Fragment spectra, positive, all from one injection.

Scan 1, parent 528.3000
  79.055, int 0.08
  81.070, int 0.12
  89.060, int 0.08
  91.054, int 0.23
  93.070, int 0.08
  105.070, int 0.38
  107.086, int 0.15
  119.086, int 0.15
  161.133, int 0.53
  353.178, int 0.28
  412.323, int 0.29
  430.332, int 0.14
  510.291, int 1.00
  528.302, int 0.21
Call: By mass alone: 119.086 C9H11+, 107.086 C8H11+, 105.070 C8H9+, 91.054 C7H7+, 81.070 C6H9+. Observed at 3.6 min.

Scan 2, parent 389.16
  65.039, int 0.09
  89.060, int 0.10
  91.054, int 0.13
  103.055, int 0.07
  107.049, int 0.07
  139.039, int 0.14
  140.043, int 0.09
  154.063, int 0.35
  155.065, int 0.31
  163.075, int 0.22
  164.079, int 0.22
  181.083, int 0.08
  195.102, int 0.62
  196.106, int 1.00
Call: By mass alone: 139.039 C7H7O3+, 103.055 C8H7+, 91.054 C7H7+, 89.060 C4H9O2+, 65.039 C5H5+. Observed at 4.4 min.

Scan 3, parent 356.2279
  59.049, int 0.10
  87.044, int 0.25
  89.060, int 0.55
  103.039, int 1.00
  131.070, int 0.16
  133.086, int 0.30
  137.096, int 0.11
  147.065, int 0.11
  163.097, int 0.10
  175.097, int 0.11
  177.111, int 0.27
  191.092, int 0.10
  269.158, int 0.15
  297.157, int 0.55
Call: By mass alone: 133.086 C6H13O3+, 131.070 C6H11O3+, 103.039 C4H7O3+, 89.060 C4H9O2+, 87.044 C4H7O2+. Observed at 4.1 min.

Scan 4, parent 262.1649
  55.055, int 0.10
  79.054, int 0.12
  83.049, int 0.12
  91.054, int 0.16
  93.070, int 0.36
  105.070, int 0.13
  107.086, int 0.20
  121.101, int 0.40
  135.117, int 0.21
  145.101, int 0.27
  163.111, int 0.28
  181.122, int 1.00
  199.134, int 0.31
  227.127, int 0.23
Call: By mass alone: 83.049 C5H7O+. Observed at 4.1 min.

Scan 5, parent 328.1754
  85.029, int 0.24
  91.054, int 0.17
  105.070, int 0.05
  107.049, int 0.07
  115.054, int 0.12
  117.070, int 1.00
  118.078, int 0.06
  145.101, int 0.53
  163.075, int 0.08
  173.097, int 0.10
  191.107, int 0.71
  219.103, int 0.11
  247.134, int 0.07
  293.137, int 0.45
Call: By mass alone: 117.070 C9H9+, 115.054 C9H7+, 107.049 C7H7O+, 91.054 C7H7+, 85.029 C4H5O2+. Observed at 4.4 min.

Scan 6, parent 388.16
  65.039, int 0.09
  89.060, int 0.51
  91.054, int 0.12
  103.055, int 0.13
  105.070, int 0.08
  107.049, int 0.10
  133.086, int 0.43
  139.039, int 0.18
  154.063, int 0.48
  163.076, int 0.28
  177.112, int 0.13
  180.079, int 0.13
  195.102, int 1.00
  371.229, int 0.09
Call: By mass alone: 139.039 C7H7O3+, 133.086 C6H13O3+, 103.055 C8H7+, 91.054 C7H7+, 89.060 C4H9O2+. Observed at 4.4 min.

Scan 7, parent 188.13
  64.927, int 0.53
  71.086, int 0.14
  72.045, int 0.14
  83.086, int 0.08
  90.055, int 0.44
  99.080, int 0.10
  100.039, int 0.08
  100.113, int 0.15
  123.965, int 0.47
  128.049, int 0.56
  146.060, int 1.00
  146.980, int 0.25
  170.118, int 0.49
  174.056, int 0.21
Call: By mass alone: 170.118 C9H16NO2+, 100.113 C6H14N+, 90.055 C3H8NO2+, 72.045 C3H6NO+, 71.086 C5H11+. Observed at 4.4 min.

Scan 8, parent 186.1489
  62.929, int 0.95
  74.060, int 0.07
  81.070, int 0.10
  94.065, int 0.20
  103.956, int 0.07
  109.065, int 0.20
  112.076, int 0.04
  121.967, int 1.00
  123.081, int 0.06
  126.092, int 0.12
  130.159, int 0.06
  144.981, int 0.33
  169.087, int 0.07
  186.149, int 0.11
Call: By mass alone: 130.159 C8H20N+, 126.092 C7H12NO+, 81.070 C6H9+, 74.060 C3H8NO+. Observed at 3.9 min.

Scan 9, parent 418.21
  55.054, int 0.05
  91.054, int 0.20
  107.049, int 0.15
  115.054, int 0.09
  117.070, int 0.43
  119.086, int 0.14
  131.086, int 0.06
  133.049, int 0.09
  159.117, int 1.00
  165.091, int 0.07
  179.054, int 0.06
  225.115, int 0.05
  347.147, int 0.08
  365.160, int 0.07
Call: By mass alone: 159.117 C12H15+, 119.086 C9H11+, 117.070 C9H9+, 107.049 C7H7O+, 91.054 C7H7+. Observed at 4.2 min.

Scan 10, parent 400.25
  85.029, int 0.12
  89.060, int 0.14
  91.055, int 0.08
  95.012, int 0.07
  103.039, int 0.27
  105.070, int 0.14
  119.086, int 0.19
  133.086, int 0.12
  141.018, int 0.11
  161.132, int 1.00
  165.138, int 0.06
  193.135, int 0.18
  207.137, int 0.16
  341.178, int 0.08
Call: By mass alone: 133.086 C6H13O3+, 119.086 C9H11+, 105.070 C8H9+, 103.039 C4H7O3+, 89.060 C4H9O2+. Observed at 4.0 min.

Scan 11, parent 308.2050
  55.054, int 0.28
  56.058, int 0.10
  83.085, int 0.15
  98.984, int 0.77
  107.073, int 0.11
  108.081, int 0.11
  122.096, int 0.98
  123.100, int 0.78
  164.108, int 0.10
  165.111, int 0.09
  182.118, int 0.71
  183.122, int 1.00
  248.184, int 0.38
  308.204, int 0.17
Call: By mass alone: 164.108 C10H14NO+, 122.096 C8H12N+, 108.081 C7H10N+, 83.085 C6H11+, 55.054 C4H7+. Observed at 4.1 min.

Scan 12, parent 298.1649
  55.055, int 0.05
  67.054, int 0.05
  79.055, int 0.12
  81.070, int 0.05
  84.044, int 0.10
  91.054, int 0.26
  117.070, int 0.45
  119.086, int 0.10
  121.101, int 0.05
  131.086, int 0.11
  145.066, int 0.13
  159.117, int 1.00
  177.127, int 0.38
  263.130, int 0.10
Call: By mass alone: 119.086 C9H11+, 117.070 C9H9+, 91.054 C7H7+, 84.044 C4H6NO+, 79.055 C6H7+. Observed at 3.9 min.

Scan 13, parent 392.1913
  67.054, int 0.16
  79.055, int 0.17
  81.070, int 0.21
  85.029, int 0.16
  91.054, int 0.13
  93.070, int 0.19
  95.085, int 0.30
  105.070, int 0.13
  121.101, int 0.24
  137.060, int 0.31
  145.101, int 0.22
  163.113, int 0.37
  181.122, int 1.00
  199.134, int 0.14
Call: By mass alone: 121.101 C9H13+, 95.085 C7H11+, 93.070 C7H9+, 81.070 C6H9+, 79.055 C6H7+. Observed at 4.3 min.

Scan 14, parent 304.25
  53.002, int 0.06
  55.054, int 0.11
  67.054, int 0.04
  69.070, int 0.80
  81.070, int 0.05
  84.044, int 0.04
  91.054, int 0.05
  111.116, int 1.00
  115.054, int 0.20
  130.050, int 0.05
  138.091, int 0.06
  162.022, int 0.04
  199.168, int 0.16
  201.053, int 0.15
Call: By mass alone: 111.116 C8H15+, 91.054 C7H7+, 81.070 C6H9+, 69.070 C5H9+, 55.054 C4H7+. Observed at 4.2 min.

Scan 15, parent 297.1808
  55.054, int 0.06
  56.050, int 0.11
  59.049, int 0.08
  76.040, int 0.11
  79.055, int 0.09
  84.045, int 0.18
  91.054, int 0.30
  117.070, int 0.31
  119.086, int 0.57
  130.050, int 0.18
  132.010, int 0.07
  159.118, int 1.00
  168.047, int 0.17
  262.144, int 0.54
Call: By mass alone: 130.050 C5H8NO3+, 119.086 C9H11+, 117.070 C9H9+, 91.054 C7H7+, 84.045 C4H6NO+. Observed at 4.4 min.

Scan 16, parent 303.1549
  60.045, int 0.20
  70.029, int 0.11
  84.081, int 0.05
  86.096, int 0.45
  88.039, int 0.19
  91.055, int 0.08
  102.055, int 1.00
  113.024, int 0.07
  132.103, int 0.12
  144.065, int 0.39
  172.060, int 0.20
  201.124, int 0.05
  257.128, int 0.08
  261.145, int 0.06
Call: By mass alone: 144.065 C6H10NO3+, 102.055 C4H8NO2+, 88.039 C3H6NO2+, 86.096 C5H12N+, 70.029 C3H4NO+. Observed at 4.4 min.

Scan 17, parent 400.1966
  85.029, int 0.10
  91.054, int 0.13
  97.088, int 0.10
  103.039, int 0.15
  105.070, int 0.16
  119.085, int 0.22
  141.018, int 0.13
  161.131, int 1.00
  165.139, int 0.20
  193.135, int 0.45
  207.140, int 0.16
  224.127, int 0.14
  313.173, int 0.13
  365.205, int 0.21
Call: By mass alone: 165.139 C10H17N2+, 119.085 C9H11+, 105.070 C8H9+, 103.039 C4H7O3+, 91.054 C7H7+. Observed at 4.2 min.

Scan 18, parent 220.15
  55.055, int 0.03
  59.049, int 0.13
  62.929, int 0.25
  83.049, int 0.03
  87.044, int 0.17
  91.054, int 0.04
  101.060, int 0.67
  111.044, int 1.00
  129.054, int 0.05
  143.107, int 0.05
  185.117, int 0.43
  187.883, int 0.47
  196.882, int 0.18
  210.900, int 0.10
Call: By mass alone: 59.049 C3H7O+. Observed at 3.9 min.

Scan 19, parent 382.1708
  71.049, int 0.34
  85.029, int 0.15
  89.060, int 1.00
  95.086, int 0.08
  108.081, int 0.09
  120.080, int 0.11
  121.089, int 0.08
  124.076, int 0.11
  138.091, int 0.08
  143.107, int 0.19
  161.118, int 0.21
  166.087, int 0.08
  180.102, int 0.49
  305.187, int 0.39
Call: By mass alone: 143.107 C8H15O2+, 108.081 C7H10N+, 89.060 C4H9O2+, 85.029 C4H5O2+, 71.049 C4H7O+. Observed at 4.1 min.

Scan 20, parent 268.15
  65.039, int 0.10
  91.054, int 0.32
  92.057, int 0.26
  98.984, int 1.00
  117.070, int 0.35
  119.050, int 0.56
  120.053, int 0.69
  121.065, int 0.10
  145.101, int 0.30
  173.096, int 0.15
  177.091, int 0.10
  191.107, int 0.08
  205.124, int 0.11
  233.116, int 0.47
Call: By mass alone: 117.070 C9H9+, 65.039 C5H5+. Observed at 3.7 min.

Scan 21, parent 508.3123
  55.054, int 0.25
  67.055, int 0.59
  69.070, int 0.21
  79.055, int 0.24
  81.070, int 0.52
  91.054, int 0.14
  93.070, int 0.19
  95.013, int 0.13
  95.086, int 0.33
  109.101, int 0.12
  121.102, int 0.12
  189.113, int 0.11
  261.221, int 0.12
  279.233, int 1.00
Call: By mass alone: 95.086 C7H11+, 81.070 C6H9+, 79.055 C6H7+, 67.055 C5H7+, 55.054 C4H7+. Observed at 4.4 min.

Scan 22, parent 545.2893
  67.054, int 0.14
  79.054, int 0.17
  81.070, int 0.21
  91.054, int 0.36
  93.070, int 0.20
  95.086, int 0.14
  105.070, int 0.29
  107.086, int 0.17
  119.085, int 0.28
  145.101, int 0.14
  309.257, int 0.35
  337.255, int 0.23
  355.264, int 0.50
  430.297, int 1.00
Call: By mass alone: 119.085 C9H11+, 105.070 C8H9+, 93.070 C7H9+, 91.054 C7H7+, 81.070 C6H9+. Observed at 4.1 min.

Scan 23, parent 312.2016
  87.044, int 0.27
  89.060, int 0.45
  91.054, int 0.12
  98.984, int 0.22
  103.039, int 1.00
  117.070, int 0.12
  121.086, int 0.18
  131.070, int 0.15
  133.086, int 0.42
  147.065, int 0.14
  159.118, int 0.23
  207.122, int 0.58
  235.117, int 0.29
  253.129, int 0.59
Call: By mass alone: 133.086 C6H13O3+, 121.086 C5H13O3+, 103.039 C4H7O3+, 89.060 C4H9O2+, 87.044 C4H7O2+. Observed at 4.2 min.

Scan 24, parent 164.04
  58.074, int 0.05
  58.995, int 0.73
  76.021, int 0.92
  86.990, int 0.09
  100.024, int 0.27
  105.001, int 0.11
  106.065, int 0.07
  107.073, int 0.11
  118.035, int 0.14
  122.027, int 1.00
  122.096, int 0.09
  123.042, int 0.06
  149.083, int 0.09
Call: Unknown. Observed at 4.1 min.

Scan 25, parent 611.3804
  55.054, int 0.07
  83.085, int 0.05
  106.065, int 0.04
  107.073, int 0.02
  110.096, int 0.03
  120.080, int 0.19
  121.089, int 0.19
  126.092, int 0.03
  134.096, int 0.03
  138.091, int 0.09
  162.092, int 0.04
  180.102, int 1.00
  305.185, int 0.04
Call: By mass alone: 138.091 C8H12NO+, 55.054 C4H7+. Observed at 4.2 min.

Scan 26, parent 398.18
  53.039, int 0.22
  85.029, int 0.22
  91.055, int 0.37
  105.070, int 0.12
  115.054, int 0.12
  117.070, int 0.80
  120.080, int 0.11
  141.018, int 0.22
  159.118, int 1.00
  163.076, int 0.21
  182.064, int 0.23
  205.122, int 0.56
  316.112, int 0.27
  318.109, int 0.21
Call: By mass alone: 117.070 C9H9+, 105.070 C8H9+, 91.055 C7H7+, 85.029 C4H5O2+, 53.039 C4H5+. Observed at 3.9 min.

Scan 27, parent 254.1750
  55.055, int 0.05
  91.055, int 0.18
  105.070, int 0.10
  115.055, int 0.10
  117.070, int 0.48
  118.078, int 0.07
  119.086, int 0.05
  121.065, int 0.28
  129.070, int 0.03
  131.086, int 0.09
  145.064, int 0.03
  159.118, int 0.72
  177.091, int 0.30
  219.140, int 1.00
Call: By mass alone: 121.065 C8H9O+, 119.086 C9H11+, 105.070 C8H9+, 91.055 C7H7+. Observed at 3.7 min.

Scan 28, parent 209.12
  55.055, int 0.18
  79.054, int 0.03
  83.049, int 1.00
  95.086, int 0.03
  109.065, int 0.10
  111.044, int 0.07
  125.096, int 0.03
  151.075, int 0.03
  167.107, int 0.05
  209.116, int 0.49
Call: No confident match or formula. Observed at 3.7 min.

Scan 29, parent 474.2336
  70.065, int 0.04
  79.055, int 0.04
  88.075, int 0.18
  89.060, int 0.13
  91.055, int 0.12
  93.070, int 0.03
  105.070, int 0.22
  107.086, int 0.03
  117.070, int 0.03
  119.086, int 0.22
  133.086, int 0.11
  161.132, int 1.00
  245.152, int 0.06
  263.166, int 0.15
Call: By mass alone: 133.086 C6H13O3+, 119.086 C9H11+, 91.055 C7H7+, 89.060 C4H9O2+, 88.075 C4H10NO+. Observed at 3.9 min.

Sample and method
Source: Homo sapiens
Mass spectrometer: Q Exactive
Preparation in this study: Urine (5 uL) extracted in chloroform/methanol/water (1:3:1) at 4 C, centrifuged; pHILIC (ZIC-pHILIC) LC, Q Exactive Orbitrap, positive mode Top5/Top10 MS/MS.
Run details: smoking: NonSmoker; material: urine; method: pHILIC, Q Exactive, positive mode MS/MS; extract: chloroform/methanol/water (1:3:1); clinical group: resistant hypertension patients
Data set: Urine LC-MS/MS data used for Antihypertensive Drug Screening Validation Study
